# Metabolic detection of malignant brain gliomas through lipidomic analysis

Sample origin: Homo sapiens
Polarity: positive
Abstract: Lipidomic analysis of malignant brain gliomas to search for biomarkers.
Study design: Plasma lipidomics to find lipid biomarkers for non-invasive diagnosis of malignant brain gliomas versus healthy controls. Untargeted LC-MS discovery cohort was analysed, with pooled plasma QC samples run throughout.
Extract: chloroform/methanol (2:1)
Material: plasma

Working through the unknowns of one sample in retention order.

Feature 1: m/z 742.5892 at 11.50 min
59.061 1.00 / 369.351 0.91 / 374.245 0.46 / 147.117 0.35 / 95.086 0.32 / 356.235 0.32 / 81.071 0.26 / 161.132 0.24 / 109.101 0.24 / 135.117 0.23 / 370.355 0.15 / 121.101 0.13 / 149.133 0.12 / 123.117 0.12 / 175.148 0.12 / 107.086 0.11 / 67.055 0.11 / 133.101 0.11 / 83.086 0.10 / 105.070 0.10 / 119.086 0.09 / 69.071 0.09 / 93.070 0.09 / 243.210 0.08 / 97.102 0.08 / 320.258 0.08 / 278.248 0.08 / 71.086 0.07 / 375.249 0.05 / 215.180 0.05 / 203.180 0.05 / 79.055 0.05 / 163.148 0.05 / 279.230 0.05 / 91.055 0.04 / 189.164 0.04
Fragments with one fitting formula: 123.117 C9H15+, 121.101 C9H13+, 119.086 C9H11+, 109.101 C8H13+, 107.086 C8H11+, 105.070 C8H9+, 97.102 C7H13+, 95.086 C7H11+, 93.070 C7H9+, 83.086 C6H11+, 81.071 C6H9+, 71.086 C5H11+, 69.071 C5H9+, 67.055 C5H7+, 59.061 C2H7N2+.

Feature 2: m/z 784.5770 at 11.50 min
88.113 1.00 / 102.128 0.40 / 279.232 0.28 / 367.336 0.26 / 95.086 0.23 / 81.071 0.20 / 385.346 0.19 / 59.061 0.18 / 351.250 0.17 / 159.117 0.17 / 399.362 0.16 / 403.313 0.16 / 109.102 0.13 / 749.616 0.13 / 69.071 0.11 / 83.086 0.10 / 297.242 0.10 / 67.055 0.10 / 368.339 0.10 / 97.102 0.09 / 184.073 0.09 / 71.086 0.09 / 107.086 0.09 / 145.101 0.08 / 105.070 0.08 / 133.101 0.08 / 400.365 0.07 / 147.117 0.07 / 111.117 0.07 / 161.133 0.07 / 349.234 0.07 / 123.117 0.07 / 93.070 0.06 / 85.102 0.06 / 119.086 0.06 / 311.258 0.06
Fragments with one fitting formula: 123.117 C9H15+, 119.086 C9H11+, 111.117 C8H15+, 109.102 C8H13+, 107.086 C8H11+, 105.070 C8H9+, 102.128 C6H16N+, 97.102 C7H13+, 95.086 C7H11+, 93.070 C7H9+, 88.113 C5H14N+, 85.102 C6H13+, 83.086 C6H11+, 81.071 C6H9+, 71.086 C5H11+, 69.071 C5H9+, 67.055 C5H7+, 59.061 C2H7N2+.

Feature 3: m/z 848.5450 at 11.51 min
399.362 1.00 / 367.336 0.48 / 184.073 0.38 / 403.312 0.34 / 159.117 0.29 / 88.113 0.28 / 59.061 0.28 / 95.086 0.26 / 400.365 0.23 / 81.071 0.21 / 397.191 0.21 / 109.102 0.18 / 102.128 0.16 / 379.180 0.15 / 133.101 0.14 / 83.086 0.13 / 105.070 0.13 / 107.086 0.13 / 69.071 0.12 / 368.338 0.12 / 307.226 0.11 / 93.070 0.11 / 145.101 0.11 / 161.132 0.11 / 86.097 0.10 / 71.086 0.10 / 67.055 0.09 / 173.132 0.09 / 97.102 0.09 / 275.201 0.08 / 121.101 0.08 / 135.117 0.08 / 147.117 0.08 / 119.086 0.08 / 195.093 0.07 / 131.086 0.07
Fragments with one fitting formula: 135.117 C10H15+, 133.101 C10H13+, 131.086 C10H11+, 121.101 C9H13+, 119.086 C9H11+, 109.102 C8H13+, 107.086 C8H11+, 105.070 C8H9+, 102.128 C6H16N+, 97.102 C7H13+, 95.086 C7H11+, 93.070 C7H9+, 88.113 C5H14N+, 86.097 C5H12N+, 83.086 C6H11+, 81.071 C6H9+, 71.086 C5H11+, 69.071 C5H9+, 67.055 C5H7+, 59.061 C2H7N2+.

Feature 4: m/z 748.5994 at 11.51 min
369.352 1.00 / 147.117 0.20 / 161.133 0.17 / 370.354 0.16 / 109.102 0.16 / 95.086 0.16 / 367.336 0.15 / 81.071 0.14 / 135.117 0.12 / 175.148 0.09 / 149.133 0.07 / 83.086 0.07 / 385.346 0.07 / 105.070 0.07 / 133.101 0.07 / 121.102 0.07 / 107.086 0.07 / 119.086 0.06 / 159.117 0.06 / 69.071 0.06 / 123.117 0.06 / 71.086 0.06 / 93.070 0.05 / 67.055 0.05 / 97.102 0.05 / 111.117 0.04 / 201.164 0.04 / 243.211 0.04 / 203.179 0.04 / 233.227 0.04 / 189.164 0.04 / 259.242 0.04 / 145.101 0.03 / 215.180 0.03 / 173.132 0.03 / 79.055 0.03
Fragments with one fitting formula: 135.117 C10H15+, 133.101 C10H13+, 123.117 C9H15+, 121.102 C9H13+, 119.086 C9H11+, 109.102 C8H13+, 107.086 C8H11+, 105.070 C8H9+, 95.086 C7H11+, 93.070 C7H9+, 83.086 C6H11+, 81.071 C6H9+, 71.086 C5H11+, 69.071 C5H9+. Candidate ion formulas, none certain: C52H78NO2+, score 0.15.

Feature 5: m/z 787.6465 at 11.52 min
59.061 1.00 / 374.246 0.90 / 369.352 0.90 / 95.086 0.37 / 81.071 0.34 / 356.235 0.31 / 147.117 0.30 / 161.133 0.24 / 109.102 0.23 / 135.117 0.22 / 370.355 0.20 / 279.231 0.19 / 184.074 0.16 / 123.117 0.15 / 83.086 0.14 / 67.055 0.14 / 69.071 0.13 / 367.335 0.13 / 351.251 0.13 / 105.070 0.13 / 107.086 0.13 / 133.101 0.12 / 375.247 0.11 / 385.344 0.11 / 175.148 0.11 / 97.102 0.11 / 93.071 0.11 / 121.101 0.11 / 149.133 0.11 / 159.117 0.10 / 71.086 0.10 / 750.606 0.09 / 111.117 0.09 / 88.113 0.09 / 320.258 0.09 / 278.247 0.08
Fragments with one fitting formula: 123.117 C9H15+, 121.101 C9H13+, 111.117 C8H15+, 109.102 C8H13+, 107.086 C8H11+, 105.070 C8H9+, 97.102 C7H13+, 95.086 C7H11+, 93.071 C7H9+, 88.113 C5H14N+, 83.086 C6H11+, 81.071 C6H9+, 71.086 C5H11+, 69.071 C5H9+, 67.055 C5H7+, 59.061 C2H7N2+.

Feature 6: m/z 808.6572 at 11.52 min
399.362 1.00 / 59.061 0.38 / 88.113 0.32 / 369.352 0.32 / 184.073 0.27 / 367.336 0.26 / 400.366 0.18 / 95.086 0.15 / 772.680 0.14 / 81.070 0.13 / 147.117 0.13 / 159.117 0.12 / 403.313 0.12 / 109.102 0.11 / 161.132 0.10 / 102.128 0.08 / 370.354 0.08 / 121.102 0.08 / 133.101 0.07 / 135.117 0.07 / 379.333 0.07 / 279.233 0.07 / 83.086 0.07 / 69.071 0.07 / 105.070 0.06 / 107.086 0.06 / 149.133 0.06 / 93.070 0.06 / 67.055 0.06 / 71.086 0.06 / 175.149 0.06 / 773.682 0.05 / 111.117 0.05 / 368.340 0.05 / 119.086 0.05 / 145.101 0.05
Mass differences fit HCl to 772.680. Fragments with one fitting formula: 121.102 C9H13+, 111.117 C8H15+, 109.102 C8H13+, 107.086 C8H11+, 105.070 C8H9+, 102.128 C6H16N+, 95.086 C7H11+, 93.070 C7H9+, 88.113 C5H14N+, 83.086 C6H11+, 81.070 C6H9+, 71.086 C5H11+, 69.071 C5H9+, 67.055 C5H7+, 59.061 C2H7N2+.

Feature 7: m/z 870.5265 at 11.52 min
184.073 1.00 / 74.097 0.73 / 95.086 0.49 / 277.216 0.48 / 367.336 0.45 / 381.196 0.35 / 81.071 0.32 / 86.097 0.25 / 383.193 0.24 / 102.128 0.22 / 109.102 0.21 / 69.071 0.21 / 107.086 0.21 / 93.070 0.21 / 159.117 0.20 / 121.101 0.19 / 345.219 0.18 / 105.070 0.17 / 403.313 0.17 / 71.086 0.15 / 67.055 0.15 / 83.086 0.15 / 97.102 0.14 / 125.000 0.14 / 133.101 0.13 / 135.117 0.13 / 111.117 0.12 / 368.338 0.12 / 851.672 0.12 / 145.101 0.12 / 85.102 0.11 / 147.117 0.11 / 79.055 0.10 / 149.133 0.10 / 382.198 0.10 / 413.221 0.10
Fragments with one fitting formula: 149.133 C11H17+, 135.117 C10H15+, 121.101 C9H13+, 111.117 C8H15+, 109.102 C8H13+, 107.086 C8H11+, 105.070 C8H9+, 102.128 C6H16N+, 97.102 C7H13+, 95.086 C7H11+, 93.070 C7H9+, 86.097 C5H12N+, 85.102 C6H13+, 83.086 C6H11+, 81.071 C6H9+, 79.055 C6H7+, 74.097 C4H12N+, 71.086 C5H11+, 69.071 C5H9+, 67.055 C5H7+.

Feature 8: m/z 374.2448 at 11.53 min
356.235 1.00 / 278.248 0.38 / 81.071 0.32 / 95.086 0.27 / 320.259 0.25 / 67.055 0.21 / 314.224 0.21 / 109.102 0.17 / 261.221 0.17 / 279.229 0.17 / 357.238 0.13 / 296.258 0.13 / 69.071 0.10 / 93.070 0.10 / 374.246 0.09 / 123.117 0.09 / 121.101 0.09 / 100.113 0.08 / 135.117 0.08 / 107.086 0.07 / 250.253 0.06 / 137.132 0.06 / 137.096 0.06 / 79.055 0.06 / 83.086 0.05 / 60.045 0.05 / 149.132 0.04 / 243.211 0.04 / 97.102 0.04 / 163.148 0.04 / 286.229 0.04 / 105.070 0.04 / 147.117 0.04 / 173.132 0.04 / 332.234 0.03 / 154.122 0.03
Mass differences fit H2O to 356.235, C2H4O2 to 314.224. Fragments with one fitting formula: 123.117 C9H15+, 121.101 C9H13+, 109.102 C8H13+, 107.086 C8H11+, 100.113 C6H14N+, 95.086 C7H11+, 93.070 C7H9+, 83.086 C6H11+, 81.071 C6H9+, 79.055 C6H7+, 69.071 C5H9+, 67.055 C5H7+, 60.045 C2H6NO+. Candidate ion formulas, none certain: C20H37ClNO3+, score 0.11.

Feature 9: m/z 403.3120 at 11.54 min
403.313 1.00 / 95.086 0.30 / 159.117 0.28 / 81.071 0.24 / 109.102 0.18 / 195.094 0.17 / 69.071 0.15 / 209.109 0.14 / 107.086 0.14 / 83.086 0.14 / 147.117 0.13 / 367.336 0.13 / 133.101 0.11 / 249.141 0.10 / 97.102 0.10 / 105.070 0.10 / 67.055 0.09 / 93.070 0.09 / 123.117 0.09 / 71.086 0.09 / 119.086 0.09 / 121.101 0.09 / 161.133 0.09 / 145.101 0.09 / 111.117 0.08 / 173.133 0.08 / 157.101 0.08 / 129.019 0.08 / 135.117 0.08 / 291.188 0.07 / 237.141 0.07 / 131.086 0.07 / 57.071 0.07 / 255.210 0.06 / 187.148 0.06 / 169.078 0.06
Mass differences fit HCl to 367.336. Fragments with one fitting formula: 135.117 C10H15+, 131.086 C10H11+, 123.117 C9H15+, 121.101 C9H13+, 119.086 C9H11+, 111.117 C8H15+, 109.102 C8H13+, 107.086 C8H11+, 105.070 C8H9+, 97.102 C7H13+, 95.086 C7H11+, 93.070 C7H9+, 83.086 C6H11+, 81.071 C6H9+, 71.086 C5H11+, 69.071 C5H9+, 67.055 C5H7+, 57.071 C4H9+. Candidate ion formulas, none certain: C28H39N2+, score 0.16.

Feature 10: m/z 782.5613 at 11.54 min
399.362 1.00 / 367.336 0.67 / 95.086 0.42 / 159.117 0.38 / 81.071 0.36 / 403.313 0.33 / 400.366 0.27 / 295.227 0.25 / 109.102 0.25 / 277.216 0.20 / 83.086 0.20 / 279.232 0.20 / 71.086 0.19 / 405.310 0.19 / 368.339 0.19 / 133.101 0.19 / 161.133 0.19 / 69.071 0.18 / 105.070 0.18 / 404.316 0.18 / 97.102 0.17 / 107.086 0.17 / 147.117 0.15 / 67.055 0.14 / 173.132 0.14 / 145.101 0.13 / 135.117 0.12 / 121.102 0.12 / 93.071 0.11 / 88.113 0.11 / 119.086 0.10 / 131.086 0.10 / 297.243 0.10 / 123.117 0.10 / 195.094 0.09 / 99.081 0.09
Fragments with one fitting formula: 131.086 C10H11+, 123.117 C9H15+, 121.102 C9H13+, 119.086 C9H11+, 109.102 C8H13+, 107.086 C8H11+, 105.070 C8H9+, 97.102 C7H13+, 95.086 C7H11+, 93.071 C7H9+, 88.113 C5H14N+, 83.086 C6H11+, 81.071 C6H9+, 71.086 C5H11+, 69.071 C5H9+, 67.055 C5H7+.

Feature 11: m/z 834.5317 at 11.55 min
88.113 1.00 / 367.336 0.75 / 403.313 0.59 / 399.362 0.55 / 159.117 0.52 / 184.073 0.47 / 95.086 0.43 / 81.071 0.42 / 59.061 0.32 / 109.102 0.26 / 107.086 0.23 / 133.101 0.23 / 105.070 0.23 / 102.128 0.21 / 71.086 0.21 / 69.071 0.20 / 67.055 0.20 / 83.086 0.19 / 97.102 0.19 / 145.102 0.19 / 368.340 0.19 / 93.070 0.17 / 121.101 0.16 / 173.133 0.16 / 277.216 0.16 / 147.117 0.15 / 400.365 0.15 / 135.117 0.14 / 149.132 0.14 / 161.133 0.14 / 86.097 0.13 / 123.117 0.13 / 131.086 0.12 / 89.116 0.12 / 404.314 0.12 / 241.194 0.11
Fragments with one fitting formula: 161.133 C12H17+, 145.102 C11H13+, 133.101 C10H13+, 131.086 C10H11+, 109.102 C8H13+, 107.086 C8H11+, 105.070 C8H9+, 102.128 C6H16N+, 97.102 C7H13+, 95.086 C7H11+, 93.070 C7H9+, 88.113 C5H14N+, 86.097 C5H12N+, 83.086 C6H11+, 81.071 C6H9+, 71.086 C5H11+, 69.071 C5H9+, 67.055 C5H7+, 59.061 C2H7N2+.

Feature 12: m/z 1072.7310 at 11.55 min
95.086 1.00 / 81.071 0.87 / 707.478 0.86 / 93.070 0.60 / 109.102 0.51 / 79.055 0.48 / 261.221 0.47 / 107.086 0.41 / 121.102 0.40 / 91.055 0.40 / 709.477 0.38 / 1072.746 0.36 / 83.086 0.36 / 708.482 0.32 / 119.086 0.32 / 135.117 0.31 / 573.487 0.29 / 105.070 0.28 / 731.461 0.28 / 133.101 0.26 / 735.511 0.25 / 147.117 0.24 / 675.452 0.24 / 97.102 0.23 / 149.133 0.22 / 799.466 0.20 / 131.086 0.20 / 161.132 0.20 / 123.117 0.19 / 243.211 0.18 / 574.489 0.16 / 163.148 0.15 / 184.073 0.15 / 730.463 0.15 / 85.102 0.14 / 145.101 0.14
Fragments with one fitting formula: 133.101 C10H13+, 131.086 C10H11+, 123.117 C9H15+, 121.102 C9H13+, 119.086 C9H11+, 109.102 C8H13+, 107.086 C8H11+, 105.070 C8H9+, 97.102 C7H13+, 95.086 C7H11+, 93.070 C7H9+, 91.055 C7H7+, 85.102 C6H13+, 83.086 C6H11+, 81.071 C6H9+, 79.055 C6H7+. Commonly read as 91.055 (benzyl or tropylium), though other structures fit.

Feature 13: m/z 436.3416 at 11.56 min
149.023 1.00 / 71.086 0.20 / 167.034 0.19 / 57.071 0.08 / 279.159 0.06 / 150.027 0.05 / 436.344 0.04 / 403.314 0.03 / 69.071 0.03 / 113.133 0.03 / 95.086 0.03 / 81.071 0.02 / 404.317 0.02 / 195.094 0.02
Likely formula C26H42O4 ([M+NH4]+, ion C26H46NO4+). Confidence 0.91.
Possible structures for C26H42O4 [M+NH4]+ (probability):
  Dinonyl phthalate, CCCCCCCCCOC(=O)c1ccccc1C(=O)OCCCCCCCCC: 11%
  Octyl decyl phthalate, CCCCCCCCCCOC(=O)c1ccccc1C(=O)OCCCCCCCC: 5%
  1-O-heptyl 2-O-undecyl benzene-1,2-dicarboxylate, CCCCCCCCCCCOC(=O)c1ccccc1C(=O)OCCCCCCC: 4%
  bis(2-ethylheptyl) benzene-1,2-dicarboxylate, CCCCCC(CC)COC(=O)c1ccccc1C(=O)OCC(CC)CCCCC: 3%
  not listed: 77%
Assigned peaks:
  436.344 C26H46NO4+ precursor
  279.159 C16H23O4+
  167.034 C8H7O4+
  149.023 C8H5O3+
  71.086 C5H11+
  57.071 C4H9+

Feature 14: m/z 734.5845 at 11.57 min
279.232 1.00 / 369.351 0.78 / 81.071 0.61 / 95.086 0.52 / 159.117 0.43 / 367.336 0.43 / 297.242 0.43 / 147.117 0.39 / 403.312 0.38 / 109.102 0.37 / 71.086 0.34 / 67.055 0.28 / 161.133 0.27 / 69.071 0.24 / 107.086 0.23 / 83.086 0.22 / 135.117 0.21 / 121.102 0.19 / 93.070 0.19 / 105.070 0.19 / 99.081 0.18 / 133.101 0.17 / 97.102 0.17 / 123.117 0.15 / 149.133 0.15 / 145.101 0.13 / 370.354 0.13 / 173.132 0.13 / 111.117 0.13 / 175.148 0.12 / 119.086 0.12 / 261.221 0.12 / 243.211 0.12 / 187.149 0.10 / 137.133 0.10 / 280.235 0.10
Best ion formula, uncertain: C42H81NNaO7+. Another ion of the same compound would help confirm this. Confidence 0.59.
Assigned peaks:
  187.149 C14H19+
  175.148 C13H19+
  161.133 C12H17+
  159.117 C12H15+
  149.133 C11H17+
  147.117 C11H15+
  145.101 C11H13+
  137.133 C10H17+
  135.117 C10H15+
  133.101 C10H13+
  123.117 C9H15+
  121.102 C9H13+
  119.086 C9H11+
  111.117 C8H15+
  109.102 C8H13+
  107.086 C8H11+
  105.070 C8H9+
  99.081 C6H11O+
  97.102 C7H13+
  95.086 C7H11+
  93.070 C7H9+
  83.086 C6H11+
  81.071 C6H9+
  71.086 C5H11+
  69.071 C5H9+
  67.055 C5H7+

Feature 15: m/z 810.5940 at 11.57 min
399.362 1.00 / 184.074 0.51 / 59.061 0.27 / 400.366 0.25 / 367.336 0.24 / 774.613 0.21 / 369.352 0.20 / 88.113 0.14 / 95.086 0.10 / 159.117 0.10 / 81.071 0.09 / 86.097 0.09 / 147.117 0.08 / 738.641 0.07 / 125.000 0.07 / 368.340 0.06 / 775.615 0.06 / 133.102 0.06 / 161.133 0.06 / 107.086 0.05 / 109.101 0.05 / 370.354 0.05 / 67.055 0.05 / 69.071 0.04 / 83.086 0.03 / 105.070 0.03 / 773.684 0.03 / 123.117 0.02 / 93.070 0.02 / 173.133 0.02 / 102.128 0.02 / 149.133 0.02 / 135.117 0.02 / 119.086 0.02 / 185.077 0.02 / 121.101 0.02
Fragments with one fitting formula: 133.102 C10H13+, 109.101 C8H13+, 107.086 C8H11+, 95.086 C7H11+, 88.113 C5H14N+, 86.097 C5H12N+, 81.071 C6H9+, 59.061 C2H7N2+.

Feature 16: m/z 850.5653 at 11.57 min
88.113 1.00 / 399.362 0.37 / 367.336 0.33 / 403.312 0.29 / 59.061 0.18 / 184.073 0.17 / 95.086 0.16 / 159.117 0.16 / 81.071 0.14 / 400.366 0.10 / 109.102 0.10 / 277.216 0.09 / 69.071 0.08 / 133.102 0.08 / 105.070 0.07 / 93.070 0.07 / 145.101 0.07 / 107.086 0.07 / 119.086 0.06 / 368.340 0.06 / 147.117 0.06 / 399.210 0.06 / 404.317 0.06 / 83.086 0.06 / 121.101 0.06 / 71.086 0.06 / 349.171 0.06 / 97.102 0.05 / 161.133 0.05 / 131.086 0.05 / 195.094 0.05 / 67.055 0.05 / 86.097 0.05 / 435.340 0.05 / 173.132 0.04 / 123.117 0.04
Fragments with one fitting formula: 145.101 C11H13+, 133.102 C10H13+, 121.101 C9H13+, 119.086 C9H11+, 109.102 C8H13+, 107.086 C8H11+, 105.070 C8H9+, 97.102 C7H13+, 95.086 C7H11+, 93.070 C7H9+, 88.113 C5H14N+, 83.086 C6H11+, 81.071 C6H9+, 71.086 C5H11+, 69.071 C5H9+, 59.061 C2H7N2+.
